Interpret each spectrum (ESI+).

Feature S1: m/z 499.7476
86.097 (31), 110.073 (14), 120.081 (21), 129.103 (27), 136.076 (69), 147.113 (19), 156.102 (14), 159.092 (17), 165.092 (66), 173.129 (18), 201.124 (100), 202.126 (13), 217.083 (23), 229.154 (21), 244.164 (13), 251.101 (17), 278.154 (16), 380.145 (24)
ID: Fragments with one fitting formula: 173.129 C8H17N2O2+, 165.092 C10H13O2+, 159.092 C10H11N2+, 156.102 C8H14NO2+, 147.113 C6H15N2O2+, 86.097 C5H12N+. RT = 225 s

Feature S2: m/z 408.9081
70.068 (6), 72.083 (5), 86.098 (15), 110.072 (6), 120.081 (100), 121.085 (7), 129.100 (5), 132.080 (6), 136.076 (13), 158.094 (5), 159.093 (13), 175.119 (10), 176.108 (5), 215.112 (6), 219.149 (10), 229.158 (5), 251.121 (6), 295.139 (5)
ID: Fragments with one fitting formula: 110.072 C5H8N3+. RT = 225 s

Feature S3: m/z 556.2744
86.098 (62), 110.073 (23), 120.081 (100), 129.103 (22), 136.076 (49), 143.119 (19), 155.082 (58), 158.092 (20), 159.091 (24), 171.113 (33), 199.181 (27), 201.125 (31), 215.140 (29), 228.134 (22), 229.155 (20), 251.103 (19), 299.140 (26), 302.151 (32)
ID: Best ion formula, uncertain: C23H38N7O9+. The call may need more than this one scan. Estimated probability 0.53. RT = 225 s.
Fragment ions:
- 143.119 C7H15N2O+
- 155.082 C7H11N2O2+
- 158.092 C6H12N3O2+
- 159.091 C10H11N2+
- 171.113 C8H15N2O2+
- 199.181 C11H23N2O+
- 201.125 C9H17N2O3+
- 215.140 C10H19N2O3+
- 228.134 C8H16N6O2+•
- 229.155 C11H21N2O3+
- 251.103 C12H15N2O4+
- 299.140 C17H19N2O3+
- 302.151 C16H20N3O3+

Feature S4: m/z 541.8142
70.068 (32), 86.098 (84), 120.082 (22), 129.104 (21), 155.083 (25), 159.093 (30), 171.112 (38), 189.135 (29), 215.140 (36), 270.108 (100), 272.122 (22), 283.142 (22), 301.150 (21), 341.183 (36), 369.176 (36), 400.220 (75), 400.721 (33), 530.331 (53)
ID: Fragments with one fitting formula: 159.093 C10H11N2+. RT = 226 s

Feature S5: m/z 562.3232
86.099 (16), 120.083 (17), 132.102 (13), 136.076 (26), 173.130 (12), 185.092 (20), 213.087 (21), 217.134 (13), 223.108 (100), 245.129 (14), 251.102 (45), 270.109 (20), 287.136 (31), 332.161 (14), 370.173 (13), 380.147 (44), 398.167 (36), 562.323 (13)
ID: Ion C28H44N5O7+, likely [M+H]+ of C28H43N5O7; structure open. This scan alone may not settle the call. Estimated probability 0.81. RT = 227 s.
Fragment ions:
- 132.102 C6H14NO2+
- 173.130 C8H17N2O2+
- 185.092 C6H11N5O2+•
- 213.087 C9H13N2O4+
- 217.134 C13H17N2O+
- 223.108 C11H15N2O3+
- 245.129 C14H17N2O2+
- 270.109 C11H16N3O5+
- 287.136 C11H19N4O5+
- 332.161 C17H22N3O4+
- 370.173 C15H24N5O6+
- 380.147 C17H22N3O7+
- 398.167 C16H24N5O7+
- 562.323 C28H44N5O7+ (precursor)

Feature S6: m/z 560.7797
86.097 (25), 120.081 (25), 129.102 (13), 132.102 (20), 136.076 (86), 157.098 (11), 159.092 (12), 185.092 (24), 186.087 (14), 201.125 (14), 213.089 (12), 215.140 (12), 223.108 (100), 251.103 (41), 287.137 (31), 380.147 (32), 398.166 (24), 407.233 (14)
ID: Fragments with one fitting formula: 159.092 C10H11N2+, 157.098 C7H13N2O2+, 132.102 C6H14NO2+. RT = 228 s

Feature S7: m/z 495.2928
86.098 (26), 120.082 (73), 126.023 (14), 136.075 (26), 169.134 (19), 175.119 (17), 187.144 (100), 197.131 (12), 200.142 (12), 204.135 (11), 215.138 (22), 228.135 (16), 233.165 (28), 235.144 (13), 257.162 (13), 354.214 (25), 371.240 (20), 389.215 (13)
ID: Fragments with one fitting formula: 169.134 C9H17N2O+. RT = 228 s

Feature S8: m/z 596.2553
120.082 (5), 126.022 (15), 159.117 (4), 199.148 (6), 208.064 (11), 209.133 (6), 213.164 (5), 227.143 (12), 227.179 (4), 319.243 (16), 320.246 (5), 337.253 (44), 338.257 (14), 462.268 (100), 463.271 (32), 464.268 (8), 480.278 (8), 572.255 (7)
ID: [M+H]+ of C26H45NO10S2; a weak lead is 3-Sulfocholyltaurine, CC(CCC(=O)NCCS(=O)(=O)O)C1CCC2C3C(O)CC4CC(OS(=O)(=O)O)CCC4(C)C3CC(O)C12C or something close to it. Likely class: Steroids and steroid derivatives. Estimated probability 0.52. RT = 230 s.
Candidates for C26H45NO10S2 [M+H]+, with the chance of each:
- 3-Sulfocholyltaurine, CC(CCC(=O)NCCS(=O)(=O)O)C1CCC2C3C(O)CC4CC(OS(=O)(=O)O)CCC4(C)C3CC(O)C12C: 0.40
- CC(CCC(=O)NCCS(=O)(=O)O)C1CCC2C3C(OS(=O)(=O)O)CC4CC(O)CCC4(C)C3CC(O)C12C: 0.13
- CC(CCC(=O)NCCS(=O)(=O)O)C1CCC2C3C(OS(=O)(=O)O)C(O)C4CC(O)CCC4(C)C3CCC12C: 0.06
- something else: 0.41
Fragment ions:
- 126.022 C2H8NO3S+
- 199.148 C15H19+
- 208.064 C7H14NO4S+
- 209.133 C16H17+
- 213.164 C16H21+
- 227.143 C16H19O+
- 319.243 C24H31+
- 337.253 C24H33O+
- 464.268 C22H42NO7S+

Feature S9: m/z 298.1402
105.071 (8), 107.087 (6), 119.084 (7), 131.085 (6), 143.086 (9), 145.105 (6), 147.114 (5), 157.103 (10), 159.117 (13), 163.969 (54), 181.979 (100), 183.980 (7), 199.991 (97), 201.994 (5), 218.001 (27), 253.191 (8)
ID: Fragments with one fitting formula: 159.117 C12H15+, 147.114 C6H15N2O2+, 143.086 C11H11+, 105.071 C8H9+. RT = 241 s

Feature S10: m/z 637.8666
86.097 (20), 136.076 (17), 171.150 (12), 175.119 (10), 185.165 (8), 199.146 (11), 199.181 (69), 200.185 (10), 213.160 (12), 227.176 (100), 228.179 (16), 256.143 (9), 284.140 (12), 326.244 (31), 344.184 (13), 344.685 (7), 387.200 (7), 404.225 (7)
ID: Fragments with one fitting formula: 171.150 C9H19N2O+. RT = 242 s

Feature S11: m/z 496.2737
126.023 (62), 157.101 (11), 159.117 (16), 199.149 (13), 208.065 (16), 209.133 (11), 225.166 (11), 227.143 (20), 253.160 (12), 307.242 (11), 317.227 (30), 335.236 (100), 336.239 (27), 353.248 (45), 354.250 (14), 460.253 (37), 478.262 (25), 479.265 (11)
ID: Ion C26H42NO6S+, likely [M+H]+ of C26H41NO6S; structure open. Estimated probability 0.83. RT = 244 s.
Candidates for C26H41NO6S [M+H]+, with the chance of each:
- CC(CCC(=O)NCCS(=O)(=O)O)C1CCC2C3C(O)CC4=CC(=O)CCC4(C)C3CCC12C: 0.17
- CC(CCC(=O)NCCS(=O)(=O)O)C1CCC2C3CCC4CC(=O)CCC4(C)C3=CC(O)C12C (in silico): 0.04
- something else: 0.79
Fragment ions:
- 126.023 C2H8NO3S+
- 157.101 C12H13+
- 159.117 C12H15+
- 199.149 C15H19+
- 208.065 C7H14NO4S+
- 209.133 C16H17+
- 227.143 C16H19O+
- 253.160 C18H21O+
- 307.242 C23H31+
- 317.227 C24H29+
- 353.248 C24H33O2+
- 460.253 C26H38NO4S+ (loss of 2 H2O)
- 478.262 C26H40NO5S+ (loss of H2O)

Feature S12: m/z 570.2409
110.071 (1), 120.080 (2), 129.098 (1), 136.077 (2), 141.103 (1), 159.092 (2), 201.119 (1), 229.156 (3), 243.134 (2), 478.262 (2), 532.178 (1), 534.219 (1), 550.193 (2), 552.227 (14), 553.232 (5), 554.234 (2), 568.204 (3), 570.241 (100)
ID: Mass differences fit 2 H2O to 534.219. Fragments with one fitting formula: 159.092 C10H11N2+, 141.103 C7H13N2O+. RT = 246 s

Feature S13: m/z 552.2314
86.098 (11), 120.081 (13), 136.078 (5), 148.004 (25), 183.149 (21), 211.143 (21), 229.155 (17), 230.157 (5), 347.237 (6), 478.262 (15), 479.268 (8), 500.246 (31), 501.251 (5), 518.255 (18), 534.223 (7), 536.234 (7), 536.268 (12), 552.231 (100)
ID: Best ion formula, uncertain: C24H34N5O10+. The call may need more than this one scan. Estimated probability 0.78. RT = 247 s.
Candidates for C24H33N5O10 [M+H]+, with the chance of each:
- CC(NC(=O)C(N)CC(=O)O)C(=O)NC(Cc1ccc(O)cc1)C(=O)N1CCCC1C(=O)NC(CO)C(=O)O: 0.39
- something else: 0.61
Fragment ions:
- 183.149 C10H19N2O+
- 211.143 C9H17N5O+•
- 229.155 C11H21N2O3+
- 347.237 C23H29N3+•
- 534.223 C24H32N5O9+ (loss of H2O)
- 552.231 C24H34N5O10+ (precursor)

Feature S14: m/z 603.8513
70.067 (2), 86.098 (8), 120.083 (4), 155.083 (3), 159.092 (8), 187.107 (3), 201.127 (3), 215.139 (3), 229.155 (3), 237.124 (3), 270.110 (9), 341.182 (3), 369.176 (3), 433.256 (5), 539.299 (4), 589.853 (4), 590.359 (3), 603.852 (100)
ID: Fragments with one fitting formula: 159.092 C10H11N2+. RT = 247 s

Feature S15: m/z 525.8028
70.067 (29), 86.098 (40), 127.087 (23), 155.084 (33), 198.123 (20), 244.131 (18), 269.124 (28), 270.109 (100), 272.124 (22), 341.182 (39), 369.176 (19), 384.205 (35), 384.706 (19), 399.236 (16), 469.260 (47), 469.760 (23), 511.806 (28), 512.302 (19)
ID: Fragments with one fitting formula: 127.087 C6H11N2O+. RT = 248 s

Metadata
Organism or sample type: Mus musculus
Acquired on: impact
Method: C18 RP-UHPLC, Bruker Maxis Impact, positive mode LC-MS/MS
